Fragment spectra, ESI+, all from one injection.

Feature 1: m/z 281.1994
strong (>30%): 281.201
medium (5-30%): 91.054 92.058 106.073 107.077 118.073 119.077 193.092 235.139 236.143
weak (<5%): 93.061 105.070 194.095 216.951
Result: Neutral losses: C2H7N to 236.143. RT 438 s.

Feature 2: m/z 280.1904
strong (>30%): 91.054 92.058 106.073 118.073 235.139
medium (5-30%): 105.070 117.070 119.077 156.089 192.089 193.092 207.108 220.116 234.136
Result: No confident match or formula. RT 439 s.

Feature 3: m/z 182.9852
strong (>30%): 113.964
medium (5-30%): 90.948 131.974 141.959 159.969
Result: Reads as inorganic or metal-containing ion. (p = 0.80). RT 454 s.

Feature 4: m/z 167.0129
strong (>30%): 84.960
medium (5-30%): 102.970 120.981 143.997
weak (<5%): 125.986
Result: Reads as inorganic or metal-containing ion. (p = 0.80). RT 455 s.

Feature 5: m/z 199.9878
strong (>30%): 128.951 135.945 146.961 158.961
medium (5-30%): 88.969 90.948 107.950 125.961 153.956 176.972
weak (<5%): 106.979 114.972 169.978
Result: Reads as inorganic or metal-containing ion. (p = 0.80). RT 459 s.

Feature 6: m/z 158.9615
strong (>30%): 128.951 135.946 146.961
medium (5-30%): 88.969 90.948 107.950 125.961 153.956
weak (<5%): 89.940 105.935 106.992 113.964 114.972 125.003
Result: Reads as inorganic or metal-containing ion. (p = 0.80). RT 481 s.

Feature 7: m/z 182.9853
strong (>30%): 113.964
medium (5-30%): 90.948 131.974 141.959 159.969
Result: Reads as inorganic or metal-containing ion. (p = 0.80). RT 486 s.

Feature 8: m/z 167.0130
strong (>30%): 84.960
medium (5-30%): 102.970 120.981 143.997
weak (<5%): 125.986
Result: Reads as inorganic or metal-containing ion. (p = 0.80). RT 492 s.

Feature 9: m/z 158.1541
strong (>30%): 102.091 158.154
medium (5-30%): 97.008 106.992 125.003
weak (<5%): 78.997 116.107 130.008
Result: C9H20NO+; most likely C9H19NO as [M+H]+. No structure assigned. RT 494 s.

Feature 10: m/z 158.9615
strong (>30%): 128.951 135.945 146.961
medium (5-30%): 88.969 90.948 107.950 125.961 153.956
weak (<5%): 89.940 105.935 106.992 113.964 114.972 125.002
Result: Reads as inorganic or metal-containing ion. (p = 0.80). RT 508 s.

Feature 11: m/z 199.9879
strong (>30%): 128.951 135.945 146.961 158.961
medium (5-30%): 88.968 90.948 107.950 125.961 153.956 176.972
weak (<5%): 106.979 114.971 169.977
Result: Reads as inorganic or metal-containing ion. (p = 0.80). RT 512 s.

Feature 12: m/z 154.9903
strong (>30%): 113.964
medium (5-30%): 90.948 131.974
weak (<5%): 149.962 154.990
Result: Reads as inorganic or metal-containing ion. (p = 0.80). RT 512 s.

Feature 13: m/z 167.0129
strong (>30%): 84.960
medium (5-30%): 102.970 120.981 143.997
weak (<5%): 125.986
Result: Reads as inorganic or metal-containing ion. (p = 0.80). RT 529 s.

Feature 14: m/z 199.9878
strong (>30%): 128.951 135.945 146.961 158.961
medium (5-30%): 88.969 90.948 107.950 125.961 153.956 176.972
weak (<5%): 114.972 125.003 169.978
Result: Reads as inorganic or metal-containing ion. (p = 0.80). RT 534 s.

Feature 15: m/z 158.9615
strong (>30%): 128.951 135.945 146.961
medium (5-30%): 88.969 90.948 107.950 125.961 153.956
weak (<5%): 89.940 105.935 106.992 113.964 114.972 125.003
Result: Reads as inorganic or metal-containing ion. (p = 0.80). RT 546 s.

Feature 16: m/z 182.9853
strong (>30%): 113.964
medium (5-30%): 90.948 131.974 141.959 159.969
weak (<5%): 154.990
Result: Reads as inorganic or metal-containing ion. (p = 0.80). RT 550 s.

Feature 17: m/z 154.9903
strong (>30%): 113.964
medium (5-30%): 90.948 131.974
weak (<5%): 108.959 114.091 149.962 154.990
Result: Reads as inorganic or metal-containing ion. (p = 0.80). RT 550 s.

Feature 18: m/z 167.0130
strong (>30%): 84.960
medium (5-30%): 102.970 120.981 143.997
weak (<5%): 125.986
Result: Reads as inorganic or metal-containing ion. (p = 0.80). RT 555 s.

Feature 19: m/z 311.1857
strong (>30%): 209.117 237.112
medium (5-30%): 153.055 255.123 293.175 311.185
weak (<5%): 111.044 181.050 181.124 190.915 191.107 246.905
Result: C17H27O5+; most likely C17H26O5 as [M+H]+. No structure assigned. (p = 0.83). RT 564 s.
Peak assignments: 153.055: C8H9O3+ | 209.117: C12H17O3+ | 237.112: C13H17O4+ | 255.123: C13H19O5+ | 293.175: C17H25O4+ | 311.185: C17H27O5+ precursor

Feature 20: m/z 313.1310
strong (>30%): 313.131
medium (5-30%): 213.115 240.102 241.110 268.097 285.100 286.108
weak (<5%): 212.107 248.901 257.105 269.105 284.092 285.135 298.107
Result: Neutral losses: CO to 285.135, C2H4 to 285.100. Candidate ion formulas, none certain: C15H22ClN2O3+, score 0.08. RT 577 s.

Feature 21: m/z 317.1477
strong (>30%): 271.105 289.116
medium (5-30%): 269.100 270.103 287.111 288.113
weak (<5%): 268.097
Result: Neutral losses: C2H4 to 289.116, C2H6O to 271.105. RT 577 s.

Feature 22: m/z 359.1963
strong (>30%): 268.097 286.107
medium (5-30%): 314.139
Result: Ion formula probably C20H27N2O4+. Some main peaks are unassigned, so the spectrum may be mixed. RT 577 s.

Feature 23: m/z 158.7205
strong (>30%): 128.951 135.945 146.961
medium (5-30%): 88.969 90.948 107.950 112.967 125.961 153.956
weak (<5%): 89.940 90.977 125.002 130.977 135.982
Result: Reads as inorganic or metal-containing ion. (p = 0.80). RT 579 s.

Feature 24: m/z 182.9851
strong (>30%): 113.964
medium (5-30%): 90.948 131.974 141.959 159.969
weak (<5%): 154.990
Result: Reads as inorganic or metal-containing ion. (p = 0.80). RT 584 s.

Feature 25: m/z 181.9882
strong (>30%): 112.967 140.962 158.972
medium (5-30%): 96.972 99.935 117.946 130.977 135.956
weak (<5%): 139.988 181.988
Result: Reads as inorganic or metal-containing ion. (p = 0.80). RT 587 s.

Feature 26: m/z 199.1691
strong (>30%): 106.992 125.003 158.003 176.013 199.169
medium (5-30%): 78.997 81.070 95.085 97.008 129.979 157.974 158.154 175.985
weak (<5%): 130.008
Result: Ion formula probably C12H23O2+. May be an in-source fragment. Some main peaks are unassigned, so the spectrum may be mixed. RT 589 s.

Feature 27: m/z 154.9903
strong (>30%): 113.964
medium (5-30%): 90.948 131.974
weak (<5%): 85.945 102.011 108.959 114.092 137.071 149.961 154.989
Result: Reads as inorganic or metal-containing ion. (p = 0.80). RT 595 s.

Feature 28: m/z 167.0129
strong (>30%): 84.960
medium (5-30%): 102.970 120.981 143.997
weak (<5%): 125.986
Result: Reads as inorganic or metal-containing ion. (p = 0.80). RT 601 s.

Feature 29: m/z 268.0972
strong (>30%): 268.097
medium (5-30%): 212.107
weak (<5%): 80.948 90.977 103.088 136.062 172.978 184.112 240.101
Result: Ion formula probably C16H14NO3+. Likely class: Coumarins and derivatives. This scan alone may not settle the call. (p = 0.85). RT 611 s.
Peak assignments: 184.112: C13H14N+ | 212.107: C14H14NO+ | 268.097: C16H14NO3+ precursor
Candidates for C16H15NO4 [M+H-H2O]+, with the chance of each: Coumarin 343, O=C(O)c1cc2cc3c4c(c2oc1=O)CCCN4CCC3 (30%) | something else (70%)

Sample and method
Mass spectrometer: Q Exactive
Study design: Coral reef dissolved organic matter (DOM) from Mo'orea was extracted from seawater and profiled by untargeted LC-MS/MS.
Method: Q Exactive LC-MS/MS, PPL extract
Run type: pooled QC
Study: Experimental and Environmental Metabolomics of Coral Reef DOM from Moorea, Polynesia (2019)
